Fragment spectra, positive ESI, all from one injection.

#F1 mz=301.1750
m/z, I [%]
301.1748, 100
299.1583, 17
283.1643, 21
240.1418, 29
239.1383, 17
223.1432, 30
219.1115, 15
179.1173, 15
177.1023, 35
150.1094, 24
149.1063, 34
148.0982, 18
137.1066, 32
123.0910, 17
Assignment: Losses from the precursor: H2O to 283.1643. Best ion formula, uncertain: C14H25N2O5+. Observed at 28 s.
Possible structures for C14H24N2O5 [M+H]+ (probability): 0.23 CC12CN3CC(C)(CN(C1)C3C(O)C(O)C(O)CO)C2=O; 0.77 other

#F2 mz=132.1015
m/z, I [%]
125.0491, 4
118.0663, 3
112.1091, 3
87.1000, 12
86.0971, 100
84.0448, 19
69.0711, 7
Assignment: Losses from the precursor: CH2O2 to 86.0971. Tentatively Leucine, CC(C)CC(N)C(=O)O or a related isomer (C6H13NO2, [M+H]+). Class: Carboxylic acids and derivatives. Observed at 21 s.
Possible structures for C6H13NO2 [M+H]+ (probability): 0.62 Leucine, CC(C)CC(N)C(=O)O; 0.05 Isoleucine, CCC(C)C(N)C(=O)O; 0.33 other

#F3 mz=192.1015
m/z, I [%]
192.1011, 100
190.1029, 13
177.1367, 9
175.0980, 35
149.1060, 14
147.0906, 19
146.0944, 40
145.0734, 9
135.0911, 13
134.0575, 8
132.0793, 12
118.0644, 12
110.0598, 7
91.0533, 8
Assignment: Losses from the precursor: C2H4O2 to 132.0793. The ion is C11H14NO2+. A better scan would help confirm this. Observed at 44 s.

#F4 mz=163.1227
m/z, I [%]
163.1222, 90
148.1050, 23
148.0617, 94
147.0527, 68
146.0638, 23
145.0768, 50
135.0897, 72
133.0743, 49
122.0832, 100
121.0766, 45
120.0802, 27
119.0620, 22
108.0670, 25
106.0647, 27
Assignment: Losses from the precursor: C3H6 to 121.0766. Likely formula C10H14N2 ([M+H]+, ion C10H15N2+). Observed at 48 s.

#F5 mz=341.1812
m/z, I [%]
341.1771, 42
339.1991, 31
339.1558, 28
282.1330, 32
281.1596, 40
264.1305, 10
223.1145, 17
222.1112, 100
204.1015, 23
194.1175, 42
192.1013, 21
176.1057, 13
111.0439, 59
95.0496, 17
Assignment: Losses from the precursor: C2H4O2 to 281.1596. Fragments with one fitting formula: 95.0496 C6H7O+. Observed at 39 s.

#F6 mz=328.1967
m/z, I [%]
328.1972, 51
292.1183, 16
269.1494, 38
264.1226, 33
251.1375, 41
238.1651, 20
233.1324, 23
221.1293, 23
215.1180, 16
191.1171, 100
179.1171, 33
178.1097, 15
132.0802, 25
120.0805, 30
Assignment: Fragments with one fitting formula: 132.0802 C9H10N+, 120.0805 C8H10N+. Commonly read as 120.0805 (phenylalanine immonium), though other structures fit. Observed at 30 s.

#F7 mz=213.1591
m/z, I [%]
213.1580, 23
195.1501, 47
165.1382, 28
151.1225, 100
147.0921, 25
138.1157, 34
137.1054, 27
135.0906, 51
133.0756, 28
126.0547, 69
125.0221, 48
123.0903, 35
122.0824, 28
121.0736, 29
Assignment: Likely formula C11H20N2O2 ([M+H]+, ion C11H21N2O2+). Observed at 41 s.

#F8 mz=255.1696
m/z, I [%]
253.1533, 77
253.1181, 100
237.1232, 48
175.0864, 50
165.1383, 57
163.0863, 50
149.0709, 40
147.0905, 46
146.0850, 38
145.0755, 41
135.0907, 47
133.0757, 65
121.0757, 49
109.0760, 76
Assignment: Fragments with one fitting formula: 165.1383 C10H17N2+, 121.0757 C7H9N2+, 109.0760 C6H9N2+. Observed at 24 s.

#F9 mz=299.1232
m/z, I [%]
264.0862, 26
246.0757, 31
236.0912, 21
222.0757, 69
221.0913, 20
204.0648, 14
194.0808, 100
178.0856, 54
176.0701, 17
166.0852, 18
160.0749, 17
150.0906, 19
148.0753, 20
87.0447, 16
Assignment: Losses from the precursor: H2O + NH3 to 264.0862. Best ion formula, uncertain: C13H19N2O6+. Observed at 42 s.

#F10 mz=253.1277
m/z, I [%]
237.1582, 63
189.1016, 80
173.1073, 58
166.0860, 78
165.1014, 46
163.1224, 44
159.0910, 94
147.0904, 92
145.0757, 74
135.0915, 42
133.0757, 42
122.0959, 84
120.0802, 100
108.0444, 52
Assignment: Best ion formula, uncertain: C11H17N4O3+. A better scan would help confirm this. Observed at 40 s.

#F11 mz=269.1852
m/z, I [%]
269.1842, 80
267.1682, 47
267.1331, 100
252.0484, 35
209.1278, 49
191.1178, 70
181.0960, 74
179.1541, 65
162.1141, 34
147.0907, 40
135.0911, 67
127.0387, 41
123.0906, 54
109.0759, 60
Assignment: Fragments with one fitting formula: 109.0759 C6H9N2+. Observed at 40 s.

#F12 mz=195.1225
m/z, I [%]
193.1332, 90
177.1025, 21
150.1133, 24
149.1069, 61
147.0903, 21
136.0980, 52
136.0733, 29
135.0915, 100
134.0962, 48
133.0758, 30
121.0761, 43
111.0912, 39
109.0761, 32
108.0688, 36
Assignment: Fragments with one fitting formula: 149.1069 C9H13N2+, 133.0758 C8H9N2+, 111.0912 C6H11N2+, 109.0761 C6H9N2+. Observed at 35 s.

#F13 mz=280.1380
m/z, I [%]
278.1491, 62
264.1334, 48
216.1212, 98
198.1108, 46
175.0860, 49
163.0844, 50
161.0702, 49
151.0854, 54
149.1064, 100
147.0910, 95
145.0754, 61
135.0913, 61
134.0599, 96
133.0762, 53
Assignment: Losses from the precursor: CH2O2 + H2O to 216.1212. Fragments with one fitting formula: 149.1064 C9H13N2+, 145.0754 C9H9N2+. Observed at 20 s.

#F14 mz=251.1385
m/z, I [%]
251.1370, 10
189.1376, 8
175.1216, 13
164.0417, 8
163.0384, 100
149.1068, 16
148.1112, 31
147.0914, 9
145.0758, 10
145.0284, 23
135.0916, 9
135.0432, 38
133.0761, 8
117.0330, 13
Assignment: Likely Caffeoyl putrescin, NCCCCNC(=O)C=Cc1ccc(O)c(O)c1 or a close isomer (C13H18N2O3, [M+H]+). Observed at 46 s.
Possible structures for C13H18N2O3 [M+H]+ (probability): 0.33 Caffeoyl putrescin, NCCCCNC(=O)C=Cc1ccc(O)c(O)c1; 0.67 other

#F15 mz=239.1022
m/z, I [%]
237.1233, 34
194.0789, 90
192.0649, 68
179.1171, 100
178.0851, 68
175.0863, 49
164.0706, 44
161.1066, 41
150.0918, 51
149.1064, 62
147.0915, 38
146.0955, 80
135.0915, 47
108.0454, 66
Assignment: Losses from the precursor: CH2O2 + H2O to 175.0863, C2H5NO2 to 164.0706. Likely formula C11H14N2O4 ([M+H]+, ion C11H15N2O4+). A better scan would help confirm this. Observed at 42 s.

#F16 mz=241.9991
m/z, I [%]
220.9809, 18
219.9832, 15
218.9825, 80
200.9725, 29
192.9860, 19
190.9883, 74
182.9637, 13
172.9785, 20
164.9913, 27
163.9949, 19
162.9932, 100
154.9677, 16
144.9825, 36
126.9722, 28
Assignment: Likely inorganic or metal-containing ion. Observed at 13 s.

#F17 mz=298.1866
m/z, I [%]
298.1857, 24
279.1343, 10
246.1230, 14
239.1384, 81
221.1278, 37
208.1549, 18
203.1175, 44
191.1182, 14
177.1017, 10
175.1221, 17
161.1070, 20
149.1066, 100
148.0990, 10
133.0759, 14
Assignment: Best ion formula, uncertain: C13H24N5O3+. Observed at 29 s.

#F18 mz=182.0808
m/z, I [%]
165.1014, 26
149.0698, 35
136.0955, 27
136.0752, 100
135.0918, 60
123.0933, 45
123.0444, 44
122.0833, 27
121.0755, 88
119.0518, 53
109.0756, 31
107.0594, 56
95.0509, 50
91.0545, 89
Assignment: Losses from the precursor: CH2O2 to 136.0752. The ion is C9H12NO3+. Much of the strong signal is not assigned to this ion. Observed at 22 s.

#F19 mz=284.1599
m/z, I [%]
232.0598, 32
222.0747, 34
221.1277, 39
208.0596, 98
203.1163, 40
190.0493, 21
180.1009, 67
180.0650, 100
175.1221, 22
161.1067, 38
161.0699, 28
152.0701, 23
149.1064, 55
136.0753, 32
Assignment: Best ion formula, uncertain: C13H22N3O4+. A better scan would help confirm this. Observed at 41 s.

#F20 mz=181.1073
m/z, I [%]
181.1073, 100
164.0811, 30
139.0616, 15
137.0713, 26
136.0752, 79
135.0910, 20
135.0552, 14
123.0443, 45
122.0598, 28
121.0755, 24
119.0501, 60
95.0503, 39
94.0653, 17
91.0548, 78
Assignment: Losses from the precursor: NH3 to 164.0811. Best ion formula, uncertain: C8H13N4O+. Observed at 20 s.

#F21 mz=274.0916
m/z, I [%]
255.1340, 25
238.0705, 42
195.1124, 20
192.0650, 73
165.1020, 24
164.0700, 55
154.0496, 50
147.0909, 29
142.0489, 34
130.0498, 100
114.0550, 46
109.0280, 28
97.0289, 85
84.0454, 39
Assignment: Losses from the precursor: 2 H2O to 238.0705, C5H8O4 to 142.0489. Likely formula C11H15NO7 ([M+H]+, ion C11H16NO7+). Observed at 20 s.
Possible structures for C11H17NO8 [M+H-H2O]+ (probability): 0.08 O=C(O)C1CCC(=O)N1CC1(O)OCC(O)C(O)C1O; 0.07 N-Fructosyl pyroglutamate, O=C(O)C1CCC(=O)N1CC1(O)OC(CO)C(O)C1O; 0.85 other

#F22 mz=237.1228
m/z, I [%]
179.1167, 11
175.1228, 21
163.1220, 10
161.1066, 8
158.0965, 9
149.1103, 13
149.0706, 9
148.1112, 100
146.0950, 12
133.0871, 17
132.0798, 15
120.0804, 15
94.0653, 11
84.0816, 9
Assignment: Likely formula C12H16N2O3 ([M+H]+, ion C12H17N2O3+). Observed at 45 s.

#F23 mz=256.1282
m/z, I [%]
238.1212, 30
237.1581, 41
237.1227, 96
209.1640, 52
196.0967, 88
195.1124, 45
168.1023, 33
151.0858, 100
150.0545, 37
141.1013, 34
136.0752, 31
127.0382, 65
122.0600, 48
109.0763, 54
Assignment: Fragments with one fitting formula: 109.0763 C6H9N2+. Observed at 30 s.

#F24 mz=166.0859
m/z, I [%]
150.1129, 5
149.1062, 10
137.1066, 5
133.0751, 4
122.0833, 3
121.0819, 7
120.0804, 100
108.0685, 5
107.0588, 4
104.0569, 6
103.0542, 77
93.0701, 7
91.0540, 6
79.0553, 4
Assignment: Losses from the precursor: CH2O2 to 120.0804. Likely formula C9H11NO2 ([M+H]+, ion C9H12NO2+). A better scan would help confirm this. Observed at 32 s.

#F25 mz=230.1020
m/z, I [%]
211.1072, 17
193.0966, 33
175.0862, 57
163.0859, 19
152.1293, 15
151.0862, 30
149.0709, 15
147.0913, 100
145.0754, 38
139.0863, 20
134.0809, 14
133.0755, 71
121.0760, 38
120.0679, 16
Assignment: Best ion formula, uncertain: C10H16NO5+. This spectrum alone may not be enough to confirm it. Much of the strong signal is not assigned to this ion. Observed at 23 s.

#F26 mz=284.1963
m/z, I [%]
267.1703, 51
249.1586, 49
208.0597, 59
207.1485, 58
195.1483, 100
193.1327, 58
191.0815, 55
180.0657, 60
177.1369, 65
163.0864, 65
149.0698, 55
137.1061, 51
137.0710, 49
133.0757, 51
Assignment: Losses from the precursor: NH3 to 267.1703, H2O + NH3 to 249.1586, C3H9NO2 to 193.1327. Likely formula C14H25N3O3 ([M+H]+, ion C14H26N3O3+). A better scan would help confirm this. Observed at 33 s.

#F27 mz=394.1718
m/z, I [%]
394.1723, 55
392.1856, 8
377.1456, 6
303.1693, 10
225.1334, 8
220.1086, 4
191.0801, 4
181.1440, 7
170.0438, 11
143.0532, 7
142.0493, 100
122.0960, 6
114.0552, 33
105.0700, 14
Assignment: Likely formula C17H23N5O6 ([M+H]+, ion C17H24N5O6+). Observed at 36 s.

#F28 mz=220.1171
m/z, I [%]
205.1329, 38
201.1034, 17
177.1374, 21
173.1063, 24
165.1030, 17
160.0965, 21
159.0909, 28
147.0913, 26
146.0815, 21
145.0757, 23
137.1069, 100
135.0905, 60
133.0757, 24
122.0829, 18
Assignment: Losses from the precursor: C2H4O2 to 160.0965. The ion is C9H18NO5+. A better scan would help confirm this. Much of the strong signal is not assigned to this ion. Observed at 38 s.

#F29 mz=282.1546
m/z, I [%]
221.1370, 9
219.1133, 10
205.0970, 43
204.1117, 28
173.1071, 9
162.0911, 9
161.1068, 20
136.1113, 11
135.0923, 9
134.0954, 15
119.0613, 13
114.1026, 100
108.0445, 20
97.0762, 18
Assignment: Fragments with one fitting formula: 97.0762 C5H9N2+. Observed at 28 s.

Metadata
Organism: Solanum tuberosum
Mass spectrometer: maXis
Preparation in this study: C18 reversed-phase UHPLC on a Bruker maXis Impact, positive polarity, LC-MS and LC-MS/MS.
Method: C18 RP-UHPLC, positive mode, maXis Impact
Dataset: Food potato 2018
